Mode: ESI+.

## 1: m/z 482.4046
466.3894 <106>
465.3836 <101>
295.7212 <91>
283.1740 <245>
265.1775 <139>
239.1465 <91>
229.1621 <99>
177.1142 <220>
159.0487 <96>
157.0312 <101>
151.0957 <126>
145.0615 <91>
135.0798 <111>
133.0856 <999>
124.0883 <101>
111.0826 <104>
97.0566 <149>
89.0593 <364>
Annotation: Tentative composition C25H56NO7+. Likely class: Organooxygen compounds. A better scan would help confirm this. (p = 0.87). Elutes at 6.6 min.
Fragment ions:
- m/z 135.0798 C9H11O+
- m/z 151.0957 C6H15O4+
- m/z 283.1740 C12H27O7+

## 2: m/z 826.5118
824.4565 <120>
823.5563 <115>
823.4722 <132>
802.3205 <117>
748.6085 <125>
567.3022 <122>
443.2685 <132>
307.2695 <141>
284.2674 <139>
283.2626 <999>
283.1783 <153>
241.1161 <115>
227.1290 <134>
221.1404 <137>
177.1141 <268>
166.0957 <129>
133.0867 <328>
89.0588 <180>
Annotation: By mass alone: 89.0588 C4H9O2+. Elutes at 6.6 min.

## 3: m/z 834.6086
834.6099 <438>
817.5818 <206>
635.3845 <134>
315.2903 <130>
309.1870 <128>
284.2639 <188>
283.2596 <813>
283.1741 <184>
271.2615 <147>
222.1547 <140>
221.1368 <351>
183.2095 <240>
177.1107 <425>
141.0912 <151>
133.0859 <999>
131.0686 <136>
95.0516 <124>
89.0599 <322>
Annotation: Tentative composition C41H88NO15+. A better scan would help confirm this. Elutes at 6.7 min.

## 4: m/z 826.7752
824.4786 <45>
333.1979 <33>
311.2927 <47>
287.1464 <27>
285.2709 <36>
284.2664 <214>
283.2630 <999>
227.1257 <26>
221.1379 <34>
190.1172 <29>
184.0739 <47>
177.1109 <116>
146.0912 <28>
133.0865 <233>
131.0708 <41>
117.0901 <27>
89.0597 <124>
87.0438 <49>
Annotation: By mass alone: 89.0597 C4H9O2+. Elutes at 6.8 min.

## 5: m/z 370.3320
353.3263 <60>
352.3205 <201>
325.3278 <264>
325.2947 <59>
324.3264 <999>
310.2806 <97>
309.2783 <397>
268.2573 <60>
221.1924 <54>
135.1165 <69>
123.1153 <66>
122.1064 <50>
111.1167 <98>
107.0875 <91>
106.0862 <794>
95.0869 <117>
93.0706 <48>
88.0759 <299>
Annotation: A weak lead: FA 18:1 amide of diethanolamine, C22H43NO3, [M+H]+. (p = 0.63). Elutes at 6.8 min.
Fragment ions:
- m/z 88.0759 C4H10NO+
- m/z 93.0706 C7H9+
- m/z 106.0862 C4H12NO2+
- m/z 111.1167 C8H15+
- m/z 135.1165 C10H15+
- m/z 309.2783 C20H37O2+ loss of C2H7NO
- m/z 324.3264 C21H42NO+ loss of CH2O2
- m/z 352.3205 C22H42NO2+ loss of H2O

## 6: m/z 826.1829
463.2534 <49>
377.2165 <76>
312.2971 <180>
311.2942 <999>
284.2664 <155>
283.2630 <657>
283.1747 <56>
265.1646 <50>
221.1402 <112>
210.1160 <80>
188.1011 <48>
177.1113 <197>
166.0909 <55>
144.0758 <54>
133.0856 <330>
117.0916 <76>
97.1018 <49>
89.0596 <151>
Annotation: By mass alone: 144.0758 C5H10N3O2+, 117.0916 C6H13O2+, 89.0596 C4H9O2+. Elutes at 6.9 min.

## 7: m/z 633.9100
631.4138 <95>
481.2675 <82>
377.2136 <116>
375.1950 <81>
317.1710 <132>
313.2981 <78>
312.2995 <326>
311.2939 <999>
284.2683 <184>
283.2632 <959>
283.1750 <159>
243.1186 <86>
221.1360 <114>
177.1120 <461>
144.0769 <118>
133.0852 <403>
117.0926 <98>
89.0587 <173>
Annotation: By mass alone: 89.0587 C4H9O2+. Elutes at 6.9 min.

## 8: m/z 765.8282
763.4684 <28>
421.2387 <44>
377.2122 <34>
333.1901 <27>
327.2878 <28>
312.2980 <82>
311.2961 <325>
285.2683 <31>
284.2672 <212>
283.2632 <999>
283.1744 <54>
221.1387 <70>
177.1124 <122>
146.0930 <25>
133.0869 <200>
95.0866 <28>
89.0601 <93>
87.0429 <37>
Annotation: By mass alone: 89.0601 C4H9O2+. Elutes at 7.0 min.

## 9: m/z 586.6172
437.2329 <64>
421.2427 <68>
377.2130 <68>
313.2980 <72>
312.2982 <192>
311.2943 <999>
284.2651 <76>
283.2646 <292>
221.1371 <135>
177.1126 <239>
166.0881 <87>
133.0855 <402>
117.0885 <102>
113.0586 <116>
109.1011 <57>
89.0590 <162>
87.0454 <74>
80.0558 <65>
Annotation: By mass alone: 109.1011 C8H13+, 89.0590 C4H9O2+. Elutes at 7.0 min.

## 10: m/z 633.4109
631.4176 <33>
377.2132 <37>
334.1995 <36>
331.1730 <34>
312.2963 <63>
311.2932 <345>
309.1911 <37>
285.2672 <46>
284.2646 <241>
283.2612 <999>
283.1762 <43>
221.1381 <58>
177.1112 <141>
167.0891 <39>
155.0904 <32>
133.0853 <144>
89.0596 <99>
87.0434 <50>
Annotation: By mass alone: 89.0596 C4H9O2+, 87.0434 C4H7O2+. Elutes at 7.1 min.

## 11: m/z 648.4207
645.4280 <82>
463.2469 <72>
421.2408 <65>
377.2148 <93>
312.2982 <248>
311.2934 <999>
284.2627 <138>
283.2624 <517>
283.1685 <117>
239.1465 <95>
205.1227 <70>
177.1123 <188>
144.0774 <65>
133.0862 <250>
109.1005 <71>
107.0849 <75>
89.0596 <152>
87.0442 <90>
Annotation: By mass alone: 109.1005 C8H13+, 107.0849 C8H11+, 89.0596 C4H9O2+, 87.0442 C4H7O2+. Elutes at 7.1 min.

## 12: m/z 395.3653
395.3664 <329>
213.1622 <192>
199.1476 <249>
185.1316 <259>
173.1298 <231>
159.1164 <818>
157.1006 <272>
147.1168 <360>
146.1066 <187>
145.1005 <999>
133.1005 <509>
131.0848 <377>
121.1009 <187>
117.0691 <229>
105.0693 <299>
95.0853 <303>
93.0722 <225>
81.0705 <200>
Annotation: Tentative composition C29H47+. Likely class: Steroids and steroid derivatives. (p = 0.88). Elutes at 7.1 min.
Candidates, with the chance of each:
- Ikshusterol, CCC(CCC(C)C1CCC2C3C(O)C=C4CC(O)CCC4(C)C3CCC12C)C(C)C as [M+H-2H2O]+ 0.19
- Stigmast-4-ene-3,6-diol, CCC(CCC(C)C1CCC2C3CC(O)C4=CC(O)CCC4(C)C3CCC12C)C(C)C as [M+H-2H2O]+ 0.04
- CCC(CCC(C)C1CCC2C3C=CC4=CC=CCC4(C)C3CCC12C)C(C)C as [M+H]+ 0.04
- none of these 0.73
Fragment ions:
- m/z 81.0705 C6H9+
- m/z 95.0853 C7H11+
- m/z 105.0693 C8H9+
- m/z 117.0691 C9H9+
- m/z 121.1009 C9H13+
- m/z 131.0848 C10H11+
- m/z 145.1005 C11H13+
- m/z 147.1168 C11H15+
- m/z 157.1006 C12H13+
- m/z 159.1164 C12H15+
- m/z 185.1316 C14H17+
- m/z 199.1476 C15H19+
- m/z 395.3664 C29H47+ precursor

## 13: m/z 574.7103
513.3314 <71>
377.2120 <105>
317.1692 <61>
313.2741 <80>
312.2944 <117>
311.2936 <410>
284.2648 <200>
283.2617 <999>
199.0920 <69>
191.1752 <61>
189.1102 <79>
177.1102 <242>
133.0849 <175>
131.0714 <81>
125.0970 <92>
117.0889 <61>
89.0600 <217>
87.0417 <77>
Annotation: By mass alone: 125.0970 C8H13O+, 89.0600 C4H9O2+. Elutes at 7.1 min.

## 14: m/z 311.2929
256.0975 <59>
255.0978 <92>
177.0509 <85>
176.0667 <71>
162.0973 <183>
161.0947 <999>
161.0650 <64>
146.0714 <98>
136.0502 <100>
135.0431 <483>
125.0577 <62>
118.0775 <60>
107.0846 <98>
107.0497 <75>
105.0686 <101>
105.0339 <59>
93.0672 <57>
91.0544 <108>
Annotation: Tentative composition C20H39O2+. A better scan would help confirm this. Elutes at 7.1 min.

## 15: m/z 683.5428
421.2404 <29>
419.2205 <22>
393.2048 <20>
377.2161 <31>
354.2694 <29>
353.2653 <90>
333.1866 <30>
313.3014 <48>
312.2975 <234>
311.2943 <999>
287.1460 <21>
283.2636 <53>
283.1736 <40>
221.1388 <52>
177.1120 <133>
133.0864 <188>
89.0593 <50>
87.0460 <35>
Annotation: Ion formula C38H76NaO8+; adduct and structure open. A better scan would help confirm this. (p = 0.92). Elutes at 7.2 min.
Fragment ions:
- m/z 283.1736 C12H27O7+
- m/z 353.2653 C19H38NaO4+

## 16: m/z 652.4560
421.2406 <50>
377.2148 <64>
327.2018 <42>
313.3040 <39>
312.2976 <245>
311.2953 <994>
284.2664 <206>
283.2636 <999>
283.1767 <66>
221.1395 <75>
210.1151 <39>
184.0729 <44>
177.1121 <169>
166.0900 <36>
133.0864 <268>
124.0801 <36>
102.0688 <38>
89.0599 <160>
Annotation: By mass alone: 89.0599 C4H9O2+. Elutes at 7.2 min.

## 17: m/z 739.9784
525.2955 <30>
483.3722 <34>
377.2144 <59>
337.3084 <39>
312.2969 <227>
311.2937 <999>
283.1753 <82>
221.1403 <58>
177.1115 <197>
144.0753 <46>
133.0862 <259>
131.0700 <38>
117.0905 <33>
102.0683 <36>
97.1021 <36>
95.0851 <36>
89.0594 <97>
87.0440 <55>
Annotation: By mass alone: 89.0594 C4H9O2+, 87.0440 C4H7O2+. Elutes at 7.3 min.

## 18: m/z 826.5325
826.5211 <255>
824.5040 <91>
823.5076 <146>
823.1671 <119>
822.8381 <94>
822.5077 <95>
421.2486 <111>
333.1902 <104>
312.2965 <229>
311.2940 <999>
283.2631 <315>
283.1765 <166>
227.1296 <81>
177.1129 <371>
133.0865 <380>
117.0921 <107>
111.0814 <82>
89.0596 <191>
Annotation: A weak lead: PC 40:9;O, C48H78NO9P, [M+H-H2O]+. A better scan would help confirm this. (p = 0.63). Elutes at 7.4 min.
Fragment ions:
- m/z 111.0814 C7H11O+
- m/z 117.0921 C6H13O2+
- m/z 421.2486 C24H38O4P+

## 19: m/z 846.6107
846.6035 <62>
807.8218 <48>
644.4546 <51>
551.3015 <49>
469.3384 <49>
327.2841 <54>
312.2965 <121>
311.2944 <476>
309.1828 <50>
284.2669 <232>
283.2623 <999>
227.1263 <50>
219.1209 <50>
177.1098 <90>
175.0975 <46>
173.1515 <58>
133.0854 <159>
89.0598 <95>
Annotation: Tentatively CCCCCCCCCCCCCCCC(=O)OCCOCCOCCOCCOCCOCCOCCOCCOCCOCCOCCOCCOCCO or a related isomer (C42H84O15, [M+NH4]+). A better scan would help confirm this. (p = 0.64). Elutes at 7.4 min.
Candidates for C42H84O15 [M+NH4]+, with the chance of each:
- CCCCCCCCCCCCCCCC(=O)OCCOCCOCCOCCOCCOCCOCCOCCOCCOCCOCCOCCOCCO 0.64
- none of these 0.36
Fragment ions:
- m/z 89.0598 C4H9O2+
- m/z 175.0975 C8H15O4+
- m/z 469.3384 C23H49O9+
- m/z 644.4546 C31H66NO12+

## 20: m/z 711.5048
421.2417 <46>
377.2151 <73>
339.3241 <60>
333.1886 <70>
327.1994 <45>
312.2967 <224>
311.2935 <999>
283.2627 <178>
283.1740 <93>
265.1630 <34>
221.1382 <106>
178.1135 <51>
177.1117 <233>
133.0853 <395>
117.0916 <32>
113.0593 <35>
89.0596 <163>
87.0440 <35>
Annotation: Candidate ion formulas, none certain: C40H71O10+ (score 0.33, explains 85%). By mass alone: 89.0596 C4H9O2+. Elutes at 7.5 min.

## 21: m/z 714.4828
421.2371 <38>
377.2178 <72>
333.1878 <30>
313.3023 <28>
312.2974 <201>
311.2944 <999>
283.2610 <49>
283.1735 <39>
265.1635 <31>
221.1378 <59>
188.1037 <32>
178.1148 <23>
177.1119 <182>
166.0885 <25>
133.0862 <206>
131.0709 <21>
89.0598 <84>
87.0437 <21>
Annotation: By mass alone: 89.0598 C4H9O2+. Elutes at 7.5 min.

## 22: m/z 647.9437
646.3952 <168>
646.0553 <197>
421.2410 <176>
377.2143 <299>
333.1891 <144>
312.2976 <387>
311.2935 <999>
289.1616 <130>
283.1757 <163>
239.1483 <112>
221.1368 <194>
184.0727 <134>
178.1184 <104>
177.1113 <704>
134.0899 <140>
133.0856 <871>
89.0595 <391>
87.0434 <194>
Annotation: By mass alone: 89.0595 C4H9O2+, 87.0434 C4H7O2+. Elutes at 7.5 min.

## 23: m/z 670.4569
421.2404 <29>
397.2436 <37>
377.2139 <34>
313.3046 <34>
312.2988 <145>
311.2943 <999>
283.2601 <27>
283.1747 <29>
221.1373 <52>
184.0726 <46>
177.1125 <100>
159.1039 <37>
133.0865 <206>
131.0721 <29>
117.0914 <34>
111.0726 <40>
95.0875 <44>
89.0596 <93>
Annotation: By mass alone: 89.0596 C4H9O2+. Elutes at 7.5 min.

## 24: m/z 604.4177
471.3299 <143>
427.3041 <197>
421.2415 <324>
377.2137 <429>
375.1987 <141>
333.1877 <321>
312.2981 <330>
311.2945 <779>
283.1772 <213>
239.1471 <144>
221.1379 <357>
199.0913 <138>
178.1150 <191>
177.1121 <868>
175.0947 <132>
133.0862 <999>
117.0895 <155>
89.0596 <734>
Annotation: By mass alone: 89.0596 C4H9O2+. Elutes at 7.6 min.

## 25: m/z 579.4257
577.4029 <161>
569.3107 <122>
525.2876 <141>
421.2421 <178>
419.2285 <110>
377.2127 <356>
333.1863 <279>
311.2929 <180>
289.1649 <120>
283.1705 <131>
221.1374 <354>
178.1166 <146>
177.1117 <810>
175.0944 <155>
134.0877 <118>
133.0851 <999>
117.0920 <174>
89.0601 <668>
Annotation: By mass alone: 117.0920 C6H13O2+, 89.0601 C4H9O2+. Elutes at 7.6 min.

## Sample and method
Source: Homo sapiens
Acquired on: maXis
Run details: side: Left; time: lab visit; extract: methanol 100%; clinical group: transplant recipients, chronic illness; treatment: immunosuppressant therapy after organ transplant; method: reverse phase C18, ESI positive, maXis Impact HD; material: face skin swab
Dataset: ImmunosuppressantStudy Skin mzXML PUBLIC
